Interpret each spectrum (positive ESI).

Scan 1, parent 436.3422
small, ≤ 10 %	113.1324 [C8H17+] 167.0336 [C8H7O4+] 261.1461 363.1750 376.2555
medium, 10–30 %	279.1548 419.3714
large, > 30 %	149.0230 [C8H5O3+] 391.2841 [C24H39O4+ (loss of C2H7N)] 436.3412 [C26H46NO4+ precursor]
Annotation: Ion C26H46NO4+, likely [M+NH4]+ of C26H42O4; structure open. A better scan would help confirm this. Eluted at 3.5 min.

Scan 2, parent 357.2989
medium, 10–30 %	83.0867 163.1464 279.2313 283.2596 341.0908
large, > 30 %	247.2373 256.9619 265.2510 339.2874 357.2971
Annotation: The ion is C21H41O4+. A better scan would help confirm this. Eluted at 3.0 min.

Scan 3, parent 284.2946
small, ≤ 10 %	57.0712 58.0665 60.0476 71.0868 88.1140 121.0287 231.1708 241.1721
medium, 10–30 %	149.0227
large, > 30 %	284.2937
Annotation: Ion formula probably C18H38NO+. Eluted at 4.3 min.

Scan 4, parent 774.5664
small, ≤ 10 %	495.2936 496.3051 [C23H47NO8P+] 712.7218
medium, 10–30 %	184.0711 [C9H12O4+•] 756.5496 [C42H79NO8P+ (loss of H2O)]
large, > 30 %	774.5609 [C42H81NO9P+ precursor]
Annotation: Tentatively the lipid PS O-36:2 (C42H80NO9P, [M+H]+). Eluted at 4.6 min.

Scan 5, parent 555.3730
small, ≤ 10 %	126.0369 [C6H8NS+] 144.0479 193.1335 [C11H17N2O+]
large, > 30 %	122.0716 [C6H8N3+] 434.3065 555.3693 [C32H51N4O2S+ precursor]
Annotation: Ion formula probably C32H51N4O2S+. Eluted at 2.6 min.
Ranked candidates for C32H51N4O2S [M]+: CCCCCC=CCC=CCCCCCCCCCC(=O)OCCc1sc[n+](Cc2cnc(C)nc2N)c1C (in silico) (0.11); CCCCCC=CCC=CCCCCCCCCCC(=O)Nc1nc(C)ncc1C[n+]1csc(CCO)c1C (in silico) (0.04); not listed (0.85)

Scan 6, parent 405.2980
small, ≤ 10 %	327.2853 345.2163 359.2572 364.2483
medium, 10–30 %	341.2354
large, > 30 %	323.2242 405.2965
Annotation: Ion formula probably C23H42NaO4+. Another ion of the same compound would help confirm this. Eluted at 3.2 min.

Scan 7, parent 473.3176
medium, 10–30 %	249.0669 [C13H14O3P+]
large, > 30 %	305.1300 [C17H22O3P+] 361.1920 [C21H30O3P+] 417.2539 [C25H38O3P+ (loss of C4H8)] 473.3171 [C29H46O3P+ precursor]
Annotation: Ion formula probably C29H46O3P+. Eluted at 4.6 min.
Ranked candidates for C29H45O3P [M+H]+: CC(C)(C)c1ccc(OP(C)(=O)Oc2ccc(C(C)(C)C)cc2C(C)(C)C)c(C(C)(C)C)c1 (0.30); bis(2,4-ditert-butylphenyl) methyl phosphite, COP(Oc1ccc(C(C)(C)C)cc1C(C)(C)C)Oc1ccc(C(C)(C)C)cc1C(C)(C)C (0.11); Cc1cc(C(C)(C)C)c(OP(O)Oc2ccc(C(C)(C)C)cc2C(C)(C)C)c(C(C)(C)C)c1 (0.04); Cc1cc(C(C)(C)C)cc(C(C)(C)C)c1OP(O)Oc1ccc(C(C)(C)C)cc1C(C)(C)C (0.03); not listed (0.52)

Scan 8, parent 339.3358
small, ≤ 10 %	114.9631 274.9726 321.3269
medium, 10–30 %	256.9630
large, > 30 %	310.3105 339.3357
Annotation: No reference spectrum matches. Candidate ion formulas, none certain: C21H43N2O+ (score 0.88, explains 47%). If right, neutral C21H42N2O, [M+H]+. Eluted at 3.5 min.

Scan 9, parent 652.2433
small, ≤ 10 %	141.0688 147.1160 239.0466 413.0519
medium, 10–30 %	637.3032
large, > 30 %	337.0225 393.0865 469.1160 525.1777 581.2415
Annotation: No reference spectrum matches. Candidate ion formulas, none certain: C27H42NO17+ (score 0.48, explains 80%). By mass alone: 147.1160 C11H15+, 141.0688 C11H9+. Eluted at 2.7 min.

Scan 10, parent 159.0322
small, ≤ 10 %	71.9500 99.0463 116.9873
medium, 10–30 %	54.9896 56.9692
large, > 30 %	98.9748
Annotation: Reads as inorganic or metal-containing ion. Eluted at 3.1 min.

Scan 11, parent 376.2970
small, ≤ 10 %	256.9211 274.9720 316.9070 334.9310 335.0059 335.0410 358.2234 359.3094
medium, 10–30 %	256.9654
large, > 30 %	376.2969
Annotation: The ion is C22H43KNO+. Another ion of the same compound would help confirm this. Eluted at 4.6 min.

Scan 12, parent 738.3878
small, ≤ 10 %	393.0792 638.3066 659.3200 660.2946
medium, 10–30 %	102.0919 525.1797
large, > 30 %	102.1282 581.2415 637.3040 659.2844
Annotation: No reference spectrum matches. No confident formula. By mass alone: 102.1282 C6H16N+, 102.0919 C5H12NO+. Eluted at 2.6 min.

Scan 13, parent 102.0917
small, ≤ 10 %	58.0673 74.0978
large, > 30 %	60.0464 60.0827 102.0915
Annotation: Ion formula probably C5H12NO+. Eluted at 4.8 min.

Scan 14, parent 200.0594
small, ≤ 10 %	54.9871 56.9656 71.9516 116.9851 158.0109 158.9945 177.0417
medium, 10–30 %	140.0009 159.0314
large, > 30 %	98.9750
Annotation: Reads as calcium adduct ion (CaC7H14NO3+). Eluted at 3.7 min.

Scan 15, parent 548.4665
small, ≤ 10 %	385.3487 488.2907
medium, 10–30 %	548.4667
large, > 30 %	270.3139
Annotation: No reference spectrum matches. Candidate ion formulas, none certain: C34H62NO4+ (score 0.52, explains 59%). Eluted at 3.8 min.

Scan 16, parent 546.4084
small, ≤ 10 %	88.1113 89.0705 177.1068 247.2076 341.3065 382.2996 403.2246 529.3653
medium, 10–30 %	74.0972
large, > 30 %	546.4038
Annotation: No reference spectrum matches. No confident formula. By mass alone: 88.1113 C5H14N+, 74.0972 C4H12N+. Eluted at 4.7 min.

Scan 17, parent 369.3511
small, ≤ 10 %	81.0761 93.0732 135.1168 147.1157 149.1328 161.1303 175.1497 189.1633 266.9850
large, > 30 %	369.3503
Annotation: The ion is C27H45+. Eluted at 3.0 min.

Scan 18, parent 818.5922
small, ≤ 10 %	219.1708 506.2458 615.5010 688.4520 [C36H67NO9P+] 759.4546 784.5837 800.5768 [C44H83NO9P+ (loss of H2O)] 815.9411
medium, 10–30 %	184.0716 [C5H15NO4P+]
large, > 30 %	818.5890 [C44H85NO10P+ precursor]
Annotation: Tentatively the lipid PC 36:2;O2 (C44H84NO10P, [M+H]+). Eluted at 4.9 min.

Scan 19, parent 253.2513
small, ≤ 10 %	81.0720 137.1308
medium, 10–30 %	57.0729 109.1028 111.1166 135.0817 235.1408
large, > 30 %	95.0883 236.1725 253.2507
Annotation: The ion is C17H33O+. A better scan would help confirm this. Eluted at 3.2 min.

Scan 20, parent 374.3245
small, ≤ 10 %	255.2314 [C16H31O2+]
medium, 10–30 %	67.0579 121.1032 135.1175 310.3085 [C20H40NO+ (loss of CH2O2 + H2O)] 326.3380
large, > 30 %	247.2409 [C18H31+] 265.2517 [C18H33O+] 339.2891 [C21H39O3+ (loss of H2O + NH3)] 357.3021
Annotation: Ion formula probably C21H44NO4+. Another ion of the same compound would help confirm this. Eluted at 3.0 min.

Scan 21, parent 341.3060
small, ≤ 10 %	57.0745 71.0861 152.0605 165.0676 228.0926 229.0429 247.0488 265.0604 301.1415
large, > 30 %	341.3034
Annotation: Ion formula probably C21H41O3+. Eluted at 3.7 min.

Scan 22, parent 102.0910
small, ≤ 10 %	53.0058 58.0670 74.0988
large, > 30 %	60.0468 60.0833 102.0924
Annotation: Ion formula probably C5H12NO+. Eluted at 2.9 min.

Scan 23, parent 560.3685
small, ≤ 10 %	104.1063 [C5H14NO+] 146.9780 355.3218 413.2907 475.3158 500.7726 525.4073 526.9013
large, > 30 %	501.2954 [C24H47NaO7P+ (loss of C3H9N)] 560.3699 [C27H56NNaO7P+ precursor]
Annotation: Ion C27H56NNaO7P+, likely [M+Na]+ of C27H56NO7P; structure open. Class: Glycerophospholipids. Eluted at 2.9 min.

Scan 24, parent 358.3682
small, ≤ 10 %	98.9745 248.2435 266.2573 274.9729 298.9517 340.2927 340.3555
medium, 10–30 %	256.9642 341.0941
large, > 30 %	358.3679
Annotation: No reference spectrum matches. No confident formula. Losses from the precursor: H2O to 340.3555. Eluted at 3.0 min.

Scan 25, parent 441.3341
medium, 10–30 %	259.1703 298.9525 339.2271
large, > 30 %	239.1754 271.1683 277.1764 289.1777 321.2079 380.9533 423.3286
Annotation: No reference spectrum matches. No confident formula. Eluted at 3.0 min.

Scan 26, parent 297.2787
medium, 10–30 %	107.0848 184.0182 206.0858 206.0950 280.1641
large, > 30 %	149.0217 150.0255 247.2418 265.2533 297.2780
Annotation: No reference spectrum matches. No confident formula. Losses from the precursor: CH4O to 265.2533. Eluted at 4.9 min.

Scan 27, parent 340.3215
small, ≤ 10 %	70.0662 280.2992 [C19H38N+ (loss of C2H4O2)] 284.2919 [C18H38NO+ (loss of C3H4O)] 305.3130 322.2497 323.2061 323.3240
medium, 10–30 %	298.3085 [C19H40NO+ (loss of C2H2O)]
large, > 30 %	254.2828 [C17H36N+ (loss of C4H6O2)] 340.3199 [C21H42NO2+ precursor]
Annotation: Ion formula probably C21H42NO2+. Eluted at 4.6 min.

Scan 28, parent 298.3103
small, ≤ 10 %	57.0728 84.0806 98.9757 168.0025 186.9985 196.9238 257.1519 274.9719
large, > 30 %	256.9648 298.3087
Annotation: Ion formula probably C19H40NO+. Eluted at 4.3 min.

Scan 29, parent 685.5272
small, ≤ 10 %	146.9812 [C2H5NaO4P+] 291.2166 430.0831
medium, 10–30 %	184.0726 502.4565
large, > 30 %	626.4510 [C33H66NNaO6P+ (loss of C3H9N)] 685.5230 [C36H75N2NaO6P+ precursor]
Annotation: Ion C36H75N2NaO6P+, likely [M+Na]+ of C36H75N2O6P; structure open. Eluted at 5.1 min.

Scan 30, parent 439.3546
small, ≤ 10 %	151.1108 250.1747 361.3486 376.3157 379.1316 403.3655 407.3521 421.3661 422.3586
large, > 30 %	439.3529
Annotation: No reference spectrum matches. No confident formula. Eluted at 5.0 min.

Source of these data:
Sample origin: Homo sapiens
Treatment: oleic acid
Material: cells
Dose: 200 uM
Genotype: GCKR P446L variant overexpression
Strain: Huh7 Lok cell line
Medium: delipidated serum DMEM
Time: 24 h
Method: QTOF positive mode
Dataset: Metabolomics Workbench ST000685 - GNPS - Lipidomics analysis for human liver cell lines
